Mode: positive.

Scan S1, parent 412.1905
++++ [above 70% of base peak]: 136.076 [C8H10NO+] | ++ [10-30%]: 86.097 [C5H12N+]; 222.094 [C12H16NOS+]; 121.063 [C6H7N3+•]; 104.052 [C4H10NS+]; 137.077; 110.072 [C5H8N3+]; 146.061; 116.072; 120.079
Interpretation: Ion formula probably C19H30N3O5S+. Confidence 0.54. Retention 199 s.
Candidates for C19H29N3O5S [M+H]+, with the chance of each: 0.15 Tyr-Met-Val, CSCCC(NC(=O)C(N)Cc1ccc(O)cc1)C(=O)NC(C(=O)O)C(C)C; 0.03 Met-Tyr-Val, CSCCC(N)C(=O)NC(Cc1ccc(O)cc1)C(=O)NC(C(=O)O)C(C)C; 0.82 not listed

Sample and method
Organism: Mus musculus
Instrument: maXis
Material: caecum
Background: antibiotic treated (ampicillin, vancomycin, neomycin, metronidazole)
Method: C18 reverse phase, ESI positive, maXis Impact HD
Treatment: vehicle gavage
Health: healthy
Extract: methanol-water (7:3)
Title: Antibiotic Mice All Tissue
Keywords: Antibiotics, Bile Acids, Mice tissue
